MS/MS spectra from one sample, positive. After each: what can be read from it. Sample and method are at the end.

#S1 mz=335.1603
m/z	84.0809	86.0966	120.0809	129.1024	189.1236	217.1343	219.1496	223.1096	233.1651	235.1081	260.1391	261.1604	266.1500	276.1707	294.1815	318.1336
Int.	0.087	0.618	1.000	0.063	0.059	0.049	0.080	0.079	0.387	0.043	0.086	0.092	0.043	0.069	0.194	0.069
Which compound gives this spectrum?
C17H23N2O5+; most likely C17H22N2O5 as [M+H]+. No structure assigned. Likely class: Carboxylic acids and derivatives. (p = 0.81). Retention 212 s.
Assigned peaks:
- 84.0809 C5H10N+
- 86.0966 C5H12N+
- 120.0809 C8H10N+
- 129.1024 C6H13N2O+
- 189.1236 C8H17N2O3+
- 217.1343 C13H17N2O+
- 219.1496 C13H19N2O+
- 233.1651 C14H21N2O+
- 235.1081 C12H15N2O3+
- 261.1604 C15H21N2O2+
- 318.1336 C17H20NO5+

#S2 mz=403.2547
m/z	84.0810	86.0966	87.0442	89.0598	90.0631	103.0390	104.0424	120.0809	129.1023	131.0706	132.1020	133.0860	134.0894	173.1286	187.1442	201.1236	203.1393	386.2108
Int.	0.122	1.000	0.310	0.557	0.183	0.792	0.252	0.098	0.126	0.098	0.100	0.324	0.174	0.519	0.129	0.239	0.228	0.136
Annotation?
C18H35N4O6+; most likely C18H34N4O6 as [M+H]+. No structure assigned. This scan alone may not settle the call. (p = 0.77). Retention 219 s.
Assigned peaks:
- 84.0810 C5H10N+
- 86.0966 C5H12N+
- 87.0442 C4H7O2+
- 89.0598 C4H9O2+
- 103.0390 C4H7O3+
- 120.0809 C8H10N+
- 129.1023 C6H13N2O+
- 131.0706 C6H11O3+
- 132.1020 C6H14NO2+
- 133.0860 C6H13O3+
- 173.1286 C8H17N2O2+
- 187.1442 C9H19N2O2+
- 201.1236 C9H17N2O3+
- 203.1393 C9H19N2O3+

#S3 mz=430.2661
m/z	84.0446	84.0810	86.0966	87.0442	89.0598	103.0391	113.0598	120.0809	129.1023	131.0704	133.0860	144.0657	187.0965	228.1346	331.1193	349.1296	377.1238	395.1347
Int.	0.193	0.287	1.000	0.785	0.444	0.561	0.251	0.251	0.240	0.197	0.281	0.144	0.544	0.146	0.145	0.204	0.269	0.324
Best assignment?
Ion formula probably C18H40NO10+. This scan alone may not settle the call. (p = 0.78). Retention 223 s.
Assigned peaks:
- 87.0442 C4H7O2+
- 89.0598 C4H9O2+
- 103.0391 C4H7O3+
- 113.0598 C6H9O2+
- 131.0704 C6H11O3+
- 133.0860 C6H13O3+
- 187.0965 C9H15O4+

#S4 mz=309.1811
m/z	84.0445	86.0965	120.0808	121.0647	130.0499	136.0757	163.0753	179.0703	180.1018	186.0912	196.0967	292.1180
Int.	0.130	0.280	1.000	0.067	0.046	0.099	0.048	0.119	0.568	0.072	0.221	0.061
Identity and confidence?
Ion formula probably C16H25N2O4+. Another ion of the same compound would help confirm this. (p = 0.67). Retention 251 s.
Assigned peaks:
- 84.0445 C4H6NO+
- 86.0965 C5H12N+
- 120.0808 C8H10N+
- 121.0647 C8H9O+
- 130.0499 C5H8NO3+
- 136.0757 C8H10NO+
- 163.0753 C10H11O2+
- 179.0703 C10H11O3+
- 180.1018 C10H14NO2+
- 196.0967 C10H14NO3+

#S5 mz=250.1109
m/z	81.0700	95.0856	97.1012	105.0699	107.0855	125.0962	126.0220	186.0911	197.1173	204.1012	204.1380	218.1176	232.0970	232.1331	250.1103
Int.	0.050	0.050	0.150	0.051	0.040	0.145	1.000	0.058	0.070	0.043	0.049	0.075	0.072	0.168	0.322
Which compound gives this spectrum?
Tentatively the lipid FA 8:1 amide of taurine (C10H19NO4S, [M+H]+). (p = 0.57). Retention 262 s.
Assigned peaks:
- 81.0700 C6H9+
- 95.0856 C7H11+
- 97.1012 C7H13+
- 105.0699 C8H9+
- 107.0855 C8H11+
- 125.0962 C8H13O+
- 126.0220 C2H8NO3S+
- 250.1103 C10H20NO4S+ (precursor)

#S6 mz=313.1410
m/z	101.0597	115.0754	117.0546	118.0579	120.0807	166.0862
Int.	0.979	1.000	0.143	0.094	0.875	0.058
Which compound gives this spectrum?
Low-mass fragments fit 120.0807 C8H10N+, 117.0546 C5H9O3+, 115.0754 C6H11O2+, 101.0597 C5H9O2+. Possible markers: 120.0807 (phenylalanine immonium). No confident formula. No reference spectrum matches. Retention 267 s.

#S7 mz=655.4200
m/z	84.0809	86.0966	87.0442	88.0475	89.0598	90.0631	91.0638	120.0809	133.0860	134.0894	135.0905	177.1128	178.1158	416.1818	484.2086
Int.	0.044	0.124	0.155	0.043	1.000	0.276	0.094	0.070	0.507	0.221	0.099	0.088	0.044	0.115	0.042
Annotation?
Low-mass fragments fit 133.0860 C6H13O3+, 120.0809 C8H10N+, 89.0598 C4H9O2+, 87.0442 C4H7O2+, 86.0966 C5H12N+. Possible markers: 133.0860 (polyethylene glycol unit), 89.0598 (polyethylene glycol unit). No confident formula. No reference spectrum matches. Retention 288 s.

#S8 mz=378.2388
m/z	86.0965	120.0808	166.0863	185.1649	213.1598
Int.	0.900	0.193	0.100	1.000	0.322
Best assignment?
[M+H]+ of C20H31N3O4; a weak lead is Ile-Val-Phe, CCC(C)C(N)C(=O)NC(C(=O)NC(Cc1ccccc1)C(=O)O)C(C)C or something close to it. Likely class: Polypeptides. (p = 0.52). Retention 298 s.
Ranked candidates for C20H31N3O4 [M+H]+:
- Ile-Val-Phe, CCC(C)C(N)C(=O)NC(C(=O)NC(Cc1ccccc1)C(=O)O)C(C)C, p=13%
- Leu-Val-Phe, CC(C)CC(N)C(=O)NC(C(=O)NC(Cc1ccccc1)C(=O)O)C(C)C, p=10%
- Val-Leu-Phe, CC(C)CC(NC(=O)C(N)C(C)C)C(=O)NC(Cc1ccccc1)C(=O)O, p=7%
- Val-Ile-Phe, CCC(C)C(NC(=O)C(N)C(C)C)C(=O)NC(Cc1ccccc1)C(=O)O, p=6%
- something else, p=64%
Assigned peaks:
- 86.0965 C5H12N+
- 120.0808 C8H10N+
- 166.0863 C9H12NO2+
- 185.1649 C10H21N2O+
- 213.1598 C11H21N2O2+

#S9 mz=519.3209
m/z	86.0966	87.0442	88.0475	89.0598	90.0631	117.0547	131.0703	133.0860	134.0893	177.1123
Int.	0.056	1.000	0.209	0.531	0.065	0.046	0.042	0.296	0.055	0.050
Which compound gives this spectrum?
C22H48NO12+; most likely C22H44O12 as [M+NH4]+. No structure assigned. What was isolated is the M+1 isotope of that ion. (p = 0.92). Retention 302 s.

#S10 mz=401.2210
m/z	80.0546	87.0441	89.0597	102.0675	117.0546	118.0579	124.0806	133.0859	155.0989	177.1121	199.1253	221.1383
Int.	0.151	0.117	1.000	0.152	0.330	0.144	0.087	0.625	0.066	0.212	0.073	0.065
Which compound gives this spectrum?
Low-mass fragments fit 133.0859 C6H13O3+, 117.0546 C5H9O3+, 89.0597 C4H9O2+, 87.0441 C4H7O2+. Possible markers: 133.0859 (polyethylene glycol unit), 89.0597 (polyethylene glycol unit). No confident formula. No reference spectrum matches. Retention 304 s.

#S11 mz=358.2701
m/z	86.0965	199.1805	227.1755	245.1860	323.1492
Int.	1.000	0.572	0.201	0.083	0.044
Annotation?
C18H36N3O4+; most likely C18H35N3O4 as [M+H]+. No structure assigned. (p = 0.95). Retention 307 s.
Ranked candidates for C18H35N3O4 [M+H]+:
- Leu-leu-leu, CC(C)CC(N)C(=O)NC(CC(C)C)C(=O)NC(CC(C)C)C(=O)O, p=15%
- Ile-Ile-Ile, CCC(C)C(N)C(=O)NC(C(=O)NC(C(=O)O)C(C)CC)C(C)CC, p=4%
- something else, p=81%
Assigned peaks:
- 86.0965 C5H12N+
- 199.1805 C11H23N2O+
- 227.1755 C12H23N2O2+
- 245.1860 C12H25N2O3+

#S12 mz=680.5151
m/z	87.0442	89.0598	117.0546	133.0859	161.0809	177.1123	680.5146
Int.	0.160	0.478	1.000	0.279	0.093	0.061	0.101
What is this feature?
Ion formula probably C36H67N6O6+. What was isolated is the M+1 isotope of that ion. (p = 0.79). Retention 327 s.

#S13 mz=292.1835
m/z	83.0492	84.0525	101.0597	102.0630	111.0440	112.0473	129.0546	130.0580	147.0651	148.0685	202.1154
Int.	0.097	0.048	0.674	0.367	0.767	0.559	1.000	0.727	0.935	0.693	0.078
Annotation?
C14H27O6+; most likely C14H26O6 as [M+H]+. No structure assigned. Likely class: Fatty Acyls. What was isolated is the M+1 isotope of that ion. (p = 0.91). Retention 332 s.

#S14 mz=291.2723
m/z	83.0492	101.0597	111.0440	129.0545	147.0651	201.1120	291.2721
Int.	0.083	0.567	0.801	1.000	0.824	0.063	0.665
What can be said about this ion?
Ion formula probably C16H36NO3+. What was isolated is the M+1 isotope of that ion. Retention 335 s.

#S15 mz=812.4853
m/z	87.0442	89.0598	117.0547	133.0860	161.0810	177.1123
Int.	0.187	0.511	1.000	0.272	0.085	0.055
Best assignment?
Tentatively COC(=O)COCCOCCOCCOCCOCCOCCOCCOCCOCCOCCOCCOCCOCCOCCOCCOCCO (C35H70O19, [M+NH4]+). (p = 0.64). Retention 346 s.
Ranked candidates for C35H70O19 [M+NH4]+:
- COC(=O)COCCOCCOCCOCCOCCOCCOCCOCCOCCOCCOCCOCCOCCOCCOCCOCCO, p=64%
- O=C(O)CCOCCOCCOCCOCCOCCOCCOCCOCCOCCOCCOCCOCCOCCOCCOCCOCCO, p=4%
- something else, p=32%
Assigned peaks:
- 87.0442 C4H7O2+
- 89.0598 C4H9O2+
- 117.0547 C5H9O3+
- 133.0860 C6H13O3+
- 161.0810 C7H13O4+
- 177.1123 C8H17O4+

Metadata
Source given for the study: environmental samples
Mass spectrometer: Q Exactive
Preparation in this study: Seawater filtered at 0.22 µm, acidified to pH<2, extracted on Bond Elut PPL cartridges, resuspended; LC-MS/MS on Q Exactive; features processed in MZmine3.
Study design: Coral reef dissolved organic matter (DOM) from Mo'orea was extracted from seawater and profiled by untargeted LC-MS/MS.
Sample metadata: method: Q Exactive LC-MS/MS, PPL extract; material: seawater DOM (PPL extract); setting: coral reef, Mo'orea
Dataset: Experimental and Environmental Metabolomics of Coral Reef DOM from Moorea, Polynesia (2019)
